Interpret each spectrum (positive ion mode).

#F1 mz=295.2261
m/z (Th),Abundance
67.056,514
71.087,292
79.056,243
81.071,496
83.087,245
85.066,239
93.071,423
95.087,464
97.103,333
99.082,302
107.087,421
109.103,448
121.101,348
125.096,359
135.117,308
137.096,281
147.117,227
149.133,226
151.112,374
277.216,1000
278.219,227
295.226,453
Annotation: Ion formula C18H31O3+; adduct and structure open. This scan alone may not settle the call. Retention time: 3.3 min.

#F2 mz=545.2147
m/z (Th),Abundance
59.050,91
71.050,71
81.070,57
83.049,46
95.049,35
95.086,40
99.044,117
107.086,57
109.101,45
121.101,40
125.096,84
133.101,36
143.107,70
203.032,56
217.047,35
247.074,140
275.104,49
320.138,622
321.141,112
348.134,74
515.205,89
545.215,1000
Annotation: Precursor loses CH2O to 515.205. Small ions: 133.101 C10H13+, 121.101 C9H13+, 109.101 C8H13+, 107.086 C8H11+, 95.086 C7H11+, 81.070 C6H9+, 59.050 C3H7O+. Candidate ion formulas, none certain: C27H33N2O10+ 0.13. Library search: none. Retention time: 3.3 min.

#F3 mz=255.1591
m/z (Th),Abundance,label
57.070,101,C4H9+
67.055,52,C5H7+
69.070,43,C5H9+
81.070,150,C6H9+
83.086,73,C6H11+
93.070,42,C7H9+
95.086,144,C7H11+
107.086,54,C8H11+
109.101,214,C8H13+
121.101,61,C9H13+
123.117,86,C9H15+
125.096,45,C8H13O+
135.117,78,C10H15+
137.096,73,C9H13O+
139.076,116,C8H11O2+
149.133,133,C11H17+
151.148,113,C11H19+
167.143,84,C11H19O+ (loss of C3H4O3)
195.138,1000,C12H19O2+ (loss of C2H4O2)
196.141,155,
219.211,52,
255.159,115,precursor
Annotation: C14H23O4+; most likely C14H22O4 as [M+H]+. No structure assigned. Estimated probability 0.85. Retention time: 3.3 min.

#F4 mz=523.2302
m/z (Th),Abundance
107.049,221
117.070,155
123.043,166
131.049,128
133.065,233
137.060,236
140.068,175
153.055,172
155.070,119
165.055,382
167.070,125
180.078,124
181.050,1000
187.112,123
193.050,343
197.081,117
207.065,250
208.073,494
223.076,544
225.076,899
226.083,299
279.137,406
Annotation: Small ions: 117.070 C9H9+. Candidate ion formulas, none certain: C28H36NaO8+ 0.10; C30H35O8+ 0.08. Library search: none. Retention time: 3.3 min.

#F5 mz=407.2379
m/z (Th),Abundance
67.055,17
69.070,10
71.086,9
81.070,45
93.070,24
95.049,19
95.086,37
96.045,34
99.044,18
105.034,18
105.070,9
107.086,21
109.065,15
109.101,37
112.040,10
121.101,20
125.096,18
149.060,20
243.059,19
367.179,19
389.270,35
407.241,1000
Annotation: Small ions: 121.101 C9H13+, 112.040 C5H6NO2+, 109.101 C8H13+, 107.086 C8H11+, 105.070 C8H9+, 95.086 C7H11+, 93.070 C7H9+, 81.070 C6H9+, 71.086 C5H11+, 69.070 C5H9+, 67.055 C5H7+. Candidate ion formulas, none certain: C18H35N2O8+ 0.10. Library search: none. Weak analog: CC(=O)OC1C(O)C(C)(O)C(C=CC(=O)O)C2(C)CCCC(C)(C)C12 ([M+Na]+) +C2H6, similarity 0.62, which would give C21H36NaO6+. Retention time: 3.3 min.

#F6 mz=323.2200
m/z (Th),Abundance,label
67.055,42,C5H7+
69.070,35,C5H9+
71.086,38,C5H11+
81.070,55,C6H9+
93.070,42,C7H9+
95.086,93,C7H11+
99.081,44,C6H11O+
107.086,55,C8H11+
109.101,38,C8H13+
121.101,50,C9H13+
125.096,38,C8H13O+
135.081,33,C9H11O+
135.117,34,C10H15+
149.060,37,C9H9O2+
154.123,88,
180.102,57,
208.133,102,
281.174,35,C16H25O4+ (loss of C3H6)
305.174,33,
305.209,57,
306.207,147,
323.219,1000,precursor
Annotation: Best ion formula, uncertain: C19H31O4+. This scan alone may not settle the call. Estimated probability 0.85. Retention time: 3.3 min.

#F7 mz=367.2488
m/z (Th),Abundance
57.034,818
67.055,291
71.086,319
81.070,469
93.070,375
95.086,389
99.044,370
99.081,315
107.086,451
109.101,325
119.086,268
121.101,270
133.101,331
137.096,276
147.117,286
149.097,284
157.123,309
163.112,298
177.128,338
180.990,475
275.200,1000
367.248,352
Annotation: Small ions: 147.117 C11H15+, 133.101 C10H13+, 121.101 C9H13+, 119.086 C9H11+, 109.101 C8H13+, 107.086 C8H11+, 95.086 C7H11+, 93.070 C7H9+, 81.070 C6H9+, 71.086 C5H11+, 67.055 C5H7+, 57.034 C3H5O+. Formula: undetermined. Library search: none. Retention time: 3.3 min.

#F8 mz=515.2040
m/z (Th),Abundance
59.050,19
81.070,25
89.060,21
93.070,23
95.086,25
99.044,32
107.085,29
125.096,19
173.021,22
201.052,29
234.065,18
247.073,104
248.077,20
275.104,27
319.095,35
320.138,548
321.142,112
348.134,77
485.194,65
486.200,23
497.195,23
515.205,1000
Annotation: Precursor loses CH2O to 485.194. Candidate ion formulas, none certain: C24H36O10P+ 0.65; C26H31N2O9+ 0.17. Top candidate: [M+H]+ of C24H35O10P. If C24H36O10P+: main product ions: 497.195 C24H34O9P+, 485.194 C23H34O9P+, 319.095 C13H20O7P+, 275.104 C12H20O5P+, 247.073 C10H16O5P+, 201.052 C5H14O6P+, 173.021 C3H10O6P+, 107.085 C8H11+, 99.044 C5H7O2+, 95.086 C7H11+, 93.070 C7H9+, 81.070 C6H9+. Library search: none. Retention time: 3.3 min.

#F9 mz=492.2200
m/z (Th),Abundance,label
89.060,194,C4H9O2+
105.034,104,C7H5O+
107.049,194,C7H7O+
133.065,150,C9H9O+
135.044,99,C8H7O2+
137.060,86,C8H9O2+
149.024,566,C8H5O3+
149.060,1000,C9H9O2+
151.039,834,C8H7O3+
153.055,83,C8H9O3+
165.055,228,C9H9O3+
167.071,112,C9H11O3+
175.112,99,C12H15O+
178.063,220,C10H10O3+•
187.112,104,C13H15O+
193.086,269,C11H13O3+
195.065,571,C10H11O4+
196.073,106,C10H12O4+•
211.076,92,C14H11O2+
223.076,563,C15H11O2+
279.138,449,C19H19O2+
281.154,115,C19H21O2+
Annotation: C25H34NO9+; most likely C25H30O9 as [M+NH4]+. No structure assigned. This scan alone may not settle the call. Estimated probability 0.74. Retention time: 3.3 min.

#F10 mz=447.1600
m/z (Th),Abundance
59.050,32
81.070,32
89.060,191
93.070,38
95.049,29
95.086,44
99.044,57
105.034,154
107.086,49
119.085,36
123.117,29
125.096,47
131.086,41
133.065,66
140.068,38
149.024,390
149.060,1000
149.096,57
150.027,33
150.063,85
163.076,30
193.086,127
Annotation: Small ions: 89.060 C4H9O2+. Candidate ion formulas, none certain: C18H27N2O11+ 0.28. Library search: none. Retention time: 3.3 min.

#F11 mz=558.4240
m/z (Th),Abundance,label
57.034,70,C3H5O+
59.050,1000,C3H7O+
60.053,29,
99.080,23,
115.076,36,
117.091,390,C6H13O2+
175.133,143,C9H19O3+
233.175,48,C12H25O4+
447.347,25,
Annotation: Likely PPG (9), CC(O)COC(C)COC(C)COC(C)COC(C)COC(C)COC(C)COC(C)COC(C)CO (C27H56O10, [M+NH4]+). Likely class: Organooxygen compounds. Estimated probability 0.89. Retention time: 3.3 min.
Structure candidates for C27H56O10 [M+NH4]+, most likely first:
  0.89 PPG (9), CC(O)COC(C)COC(C)COC(C)COC(C)COC(C)COC(C)COC(C)COC(C)CO
  0.11 none of these

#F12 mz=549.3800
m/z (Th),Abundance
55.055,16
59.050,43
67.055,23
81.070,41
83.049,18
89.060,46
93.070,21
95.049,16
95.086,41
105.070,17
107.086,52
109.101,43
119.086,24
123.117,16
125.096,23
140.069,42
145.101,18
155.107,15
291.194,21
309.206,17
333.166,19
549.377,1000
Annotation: Candidate ion formulas, none certain: C32H53O7+ 0.64. Top candidate: [M+H]+ of C32H52O7. If C32H53O7+: fragments: 309.206 C18H29O4+, 291.194 C18H27O3+, 155.107 C9H15O2+, 145.101 C11H13+, 125.096 C8H13O+, 123.117 C9H15+, 119.086 C9H11+, 109.101 C8H13+, 107.086 C8H11+, 105.070 C8H9+, 95.086 C7H11+, 95.049 C6H7O+, 93.070 C7H9+, 83.049 C5H7O+, 81.070 C6H9+, 67.055 C5H7+, 59.050 C3H7O+, 55.055 C4H7+. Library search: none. Retention time: 3.3 min.

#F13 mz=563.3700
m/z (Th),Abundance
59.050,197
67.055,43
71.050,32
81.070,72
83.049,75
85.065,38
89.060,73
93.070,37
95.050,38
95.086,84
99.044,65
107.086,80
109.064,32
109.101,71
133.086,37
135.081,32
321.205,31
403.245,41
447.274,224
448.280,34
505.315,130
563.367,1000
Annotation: Small ions: 135.081 C9H11O+, 109.101 C8H13+, 107.086 C8H11+, 95.086 C7H11+, 93.070 C7H9+, 89.060 C4H9O2+, 81.070 C6H9+, 67.055 C5H7+, 59.050 C3H7O+. Candidate ion formulas, none certain: C31H51N2O7+ 0.18. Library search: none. Retention time: 3.3 min.

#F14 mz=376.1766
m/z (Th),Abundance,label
67.055,79,C5H7+
81.070,183,C6H9+
85.065,97,C5H9O+
93.070,85,C7H9+
95.086,183,C7H11+
99.080,77,C6H11O+
105.034,75,C7H5O+
107.086,112,C8H11+
109.101,108,C8H13+
119.086,73,C9H11+
121.101,99,C9H13+
125.096,133,C8H13O+
135.117,78,C10H15+
147.117,74,C11H15+
149.060,461,C9H9O2+
155.107,169,C9H15O2+
165.055,255,C9H9O3+
167.107,181,C10H15O2+
193.050,145,C10H9O4+
195.138,79,C12H19O2+
213.112,108,C11H17O4+
333.204,1000,
Annotation: Best ion formula, uncertain: C20H26NO6+. This scan alone may not settle the call. Estimated probability 0.79. Retention time: 3.3 min.

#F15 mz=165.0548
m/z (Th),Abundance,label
81.070,11,
83.061,27,
87.044,13,
95.086,13,
100.024,11,
105.034,25,C7H5O+ (loss of C2H4O2)
106.037,28,
121.029,537,C7H5O2+ (loss of C2H4O)
122.032,45,
124.087,285,
125.071,22,
125.082,11,
142.967,12,
148.087,24,
165.055,1000,precursor
Annotation: Best ion formula, uncertain: C9H9O3+. Estimated probability 0.67. Retention time: 3.3 min.

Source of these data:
Sample origin: Homo sapiens
MS platform: Q Exactive
Study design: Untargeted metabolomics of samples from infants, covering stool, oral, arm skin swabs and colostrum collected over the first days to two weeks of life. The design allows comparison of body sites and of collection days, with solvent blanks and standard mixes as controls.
Time: day 6
Extract: ethanol-water (9:1)
Material: feces
Method: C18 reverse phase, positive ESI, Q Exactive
